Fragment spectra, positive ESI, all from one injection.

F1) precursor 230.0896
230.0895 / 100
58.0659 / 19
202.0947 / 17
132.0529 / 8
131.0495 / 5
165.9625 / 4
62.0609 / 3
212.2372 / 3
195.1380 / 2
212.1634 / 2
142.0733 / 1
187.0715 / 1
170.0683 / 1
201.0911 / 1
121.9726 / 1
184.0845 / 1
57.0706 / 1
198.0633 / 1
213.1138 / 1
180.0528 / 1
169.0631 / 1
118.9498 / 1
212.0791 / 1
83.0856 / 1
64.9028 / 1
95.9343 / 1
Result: Composition C14H13O3+; not identified further. The selected precursor is its M+1 isotope peak. Eluted at 1352 s.

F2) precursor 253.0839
253.0842 / 100 C14H14NaO3+ precursor
98.9845 / 32
64.0164 / 13
101.0599 / 8 C5H9O2+
133.9732 / 7
80.9486 / 7
133.9828 / 7
170.9564 / 7
207.1367 / 6
187.8078 / 6
94.9131 / 5
233.8520 / 5
Result: [M+Na]+ of C14H14O3; best candidate, uncertain: Kawain, COC1=CC(=O)OC(C=Cc2ccccc2)C1. Class: Kavalactones. Another ion of the same compound would help confirm this. Confidence 0.52. Eluted at 1372 s.

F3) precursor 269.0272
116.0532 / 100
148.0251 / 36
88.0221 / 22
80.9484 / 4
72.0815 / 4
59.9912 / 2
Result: Ranked ion formulas (unconfirmed): C7H13N2O5S2+ 0.08. Eluted at 1385 s.

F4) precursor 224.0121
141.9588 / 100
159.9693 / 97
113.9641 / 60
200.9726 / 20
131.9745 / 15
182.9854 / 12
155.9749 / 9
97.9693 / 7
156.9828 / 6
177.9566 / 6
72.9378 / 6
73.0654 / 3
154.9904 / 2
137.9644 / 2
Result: Likely inorganic or metal-containing ion. Confidence 0.80. Eluted at 1390 s.

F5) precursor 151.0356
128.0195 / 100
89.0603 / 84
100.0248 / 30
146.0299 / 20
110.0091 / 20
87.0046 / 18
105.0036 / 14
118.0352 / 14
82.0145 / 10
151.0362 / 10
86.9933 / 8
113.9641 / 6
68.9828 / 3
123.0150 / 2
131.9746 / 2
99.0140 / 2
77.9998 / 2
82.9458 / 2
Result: Likely magnesium adduct ion: MgC5H7N2O2+. Confidence 0.60. Eluted at 1402 s.

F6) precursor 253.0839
253.0841 / 100 C14H14NaO3+ precursor
64.0166 / 30
98.9847 / 27
80.9485 / 17
101.0601 / 11 C5H9O2+
133.9549 / 10
235.1687 / 9
81.0708 / 7 C6H9+
57.0615 / 5
Result: [M+Na]+ of C14H14O3; best candidate, uncertain: Kawain, COC1=CC(=O)OC(C=Cc2ccccc2)C1. Class: Kavalactones. Another ion of the same compound would help confirm this. Confidence 0.52. Eluted at 1414 s.

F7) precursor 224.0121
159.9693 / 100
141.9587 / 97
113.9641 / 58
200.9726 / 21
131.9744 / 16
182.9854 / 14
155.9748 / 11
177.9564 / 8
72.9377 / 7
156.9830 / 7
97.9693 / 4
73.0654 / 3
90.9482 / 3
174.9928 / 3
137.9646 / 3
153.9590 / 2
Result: Likely inorganic or metal-containing ion. Confidence 0.80. Eluted at 1425 s.

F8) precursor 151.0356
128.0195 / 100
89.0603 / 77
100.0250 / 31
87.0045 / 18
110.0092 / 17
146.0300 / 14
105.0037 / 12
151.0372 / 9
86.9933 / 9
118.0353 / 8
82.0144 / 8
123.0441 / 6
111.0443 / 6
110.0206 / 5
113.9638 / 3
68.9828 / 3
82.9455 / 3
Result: Likely magnesium adduct ion: MgC5H7N2O2+. Confidence 0.60. Eluted at 1440 s.

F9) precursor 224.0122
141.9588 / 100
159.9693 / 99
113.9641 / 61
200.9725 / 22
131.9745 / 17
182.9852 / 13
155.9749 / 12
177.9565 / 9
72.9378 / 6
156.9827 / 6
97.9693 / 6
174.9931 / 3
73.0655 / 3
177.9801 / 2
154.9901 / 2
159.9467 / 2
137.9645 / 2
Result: Likely inorganic or metal-containing ion. Confidence 0.80. Eluted at 1453 s.

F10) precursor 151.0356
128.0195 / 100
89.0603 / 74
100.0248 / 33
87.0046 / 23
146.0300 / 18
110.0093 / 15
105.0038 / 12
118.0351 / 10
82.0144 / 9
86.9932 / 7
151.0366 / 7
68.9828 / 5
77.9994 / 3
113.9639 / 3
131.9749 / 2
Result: Likely magnesium adduct ion: MgC5H7N2O2+. Confidence 0.60. Eluted at 1485 s.

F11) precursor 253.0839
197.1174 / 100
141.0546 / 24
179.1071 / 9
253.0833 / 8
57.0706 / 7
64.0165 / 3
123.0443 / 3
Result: Composition C14H14NaO3+; not identified further. Another ion of the same compound would help confirm this. Much of the strong signal is not assigned to this ion. Eluted at 1494 s.

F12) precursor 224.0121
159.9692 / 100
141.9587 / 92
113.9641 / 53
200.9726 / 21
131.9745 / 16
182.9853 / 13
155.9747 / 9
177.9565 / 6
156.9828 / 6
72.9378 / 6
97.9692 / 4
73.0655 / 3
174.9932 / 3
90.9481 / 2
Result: Likely inorganic or metal-containing ion. Confidence 0.80. Eluted at 1503 s.

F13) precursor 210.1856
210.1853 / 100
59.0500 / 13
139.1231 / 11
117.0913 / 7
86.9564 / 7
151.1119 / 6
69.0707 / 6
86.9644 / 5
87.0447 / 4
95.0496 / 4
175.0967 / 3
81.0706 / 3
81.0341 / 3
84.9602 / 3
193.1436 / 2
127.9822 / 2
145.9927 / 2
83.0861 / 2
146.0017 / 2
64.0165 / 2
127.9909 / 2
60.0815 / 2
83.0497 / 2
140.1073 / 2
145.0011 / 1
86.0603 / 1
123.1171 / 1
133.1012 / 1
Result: Tentatively N-propyldeca-2,4-dienamide, CCCCCC=CC=CC(=O)NCCC or a related isomer (C13H23NO, [M+H]+). Eluted at 1512 s.

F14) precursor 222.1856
222.1853 / 100 C14H24NO+ precursor
74.0971 / 69 C4H12N+
107.0860 / 59 C8H11+
123.1171 / 42 C9H15+ (loss of C5H9NO)
149.0963 / 40 C10H13O+ (loss of C4H11N)
81.0705 / 38 C6H9+
57.0707 / 31 C4H9+
107.0496 / 20 C7H7O+
121.1014 / 18 C9H13+
67.0549 / 15 C5H7+
139.9635 / 15
157.9737 / 15
105.0705 / 13 C8H9+
79.0549 / 12 C6H7+
93.0705 / 11 C7H9+
111.9686 / 11
72.0816 / 7 C4H10N+
131.0857 / 6
87.0446 / 5
166.1230 / 5 C10H16NO+ (loss of C4H8)
55.0551 / 3 C4H7+
128.1075 / 3
178.1224 / 2
129.9789 / 2
133.9705 / 2
95.0862 / 2
58.0659 / 2
198.9790 / 2
Result: Ion C14H24NO+, likely [M+H]+ of C14H23NO; structure open. Confidence 0.89. Eluted at 1518 s.

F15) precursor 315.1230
149.0598 / 100 C9H9O2+
181.0497 / 12 C9H9O4+
315.1223 / 11 C18H19O5+ precursor
105.0339 / 8 C7H5O+
268.9114 / 2
Result: [M+H]+ of C18H18O5; best candidate, uncertain: Diethylene glycol dibenzoate, O=C(OCCOCCOC(=O)c1ccccc1)c1ccccc1. Confidence 0.51. Eluted at 1533 s.
Candidates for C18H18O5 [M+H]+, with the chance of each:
- Diethylene glycol dibenzoate, O=C(OCCOCCOC(=O)c1ccccc1)c1ccccc1: 0.51
- something else: 0.49

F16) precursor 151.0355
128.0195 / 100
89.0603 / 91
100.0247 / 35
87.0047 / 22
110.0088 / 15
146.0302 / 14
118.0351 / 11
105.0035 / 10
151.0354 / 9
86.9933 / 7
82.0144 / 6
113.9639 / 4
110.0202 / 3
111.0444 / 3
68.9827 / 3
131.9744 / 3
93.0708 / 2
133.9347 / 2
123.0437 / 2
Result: Likely magnesium adduct ion: MgC5H7N2O2+. Confidence 0.60. Eluted at 1541 s.

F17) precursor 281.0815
116.0532 / 100 C5H10NS+
148.0251 / 24 C5H10NS2+
88.0222 / 21 C3H6NS+
82.9456 / 7
219.1742 / 4
216.9509 / 4
264.1318 / 3
234.9615 / 3
100.0761 / 3
72.0815 / 2
69.0706 / 2
Result: Tentatively S-(diethylcarbamothioylsulfanyl) N,N-diethylcarbamothioate, CCN(CC)C(=O)SSC(=S)N(CC)CC or a related isomer (C10H20N2OS3, [M+H]+). Confidence 0.52. Eluted at 1562 s.
Candidates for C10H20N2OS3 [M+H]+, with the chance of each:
- S-(diethylcarbamothioylsulfanyl) N,N-diethylcarbamothioate, CCN(CC)C(=O)SSC(=S)N(CC)CC: 0.42
- something else: 0.58

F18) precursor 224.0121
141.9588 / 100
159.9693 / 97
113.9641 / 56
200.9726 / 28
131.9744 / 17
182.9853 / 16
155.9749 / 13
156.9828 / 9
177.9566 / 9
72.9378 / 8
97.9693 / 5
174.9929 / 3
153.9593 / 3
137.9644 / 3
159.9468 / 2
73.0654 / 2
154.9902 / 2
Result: Likely inorganic or metal-containing ion. Confidence 0.80. Eluted at 1564 s.

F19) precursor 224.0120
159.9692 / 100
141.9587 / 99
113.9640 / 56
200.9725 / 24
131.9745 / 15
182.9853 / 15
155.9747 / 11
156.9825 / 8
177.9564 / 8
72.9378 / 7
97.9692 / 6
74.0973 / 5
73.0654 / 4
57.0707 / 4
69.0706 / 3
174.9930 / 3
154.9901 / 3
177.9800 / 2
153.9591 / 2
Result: Likely inorganic or metal-containing ion. Confidence 0.80. Eluted at 1590 s.

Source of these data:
Sample origin: Piper auritum
Acquired on: Q Exactive
Material: leaf
Study: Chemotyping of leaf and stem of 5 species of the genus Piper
Keywords: piper
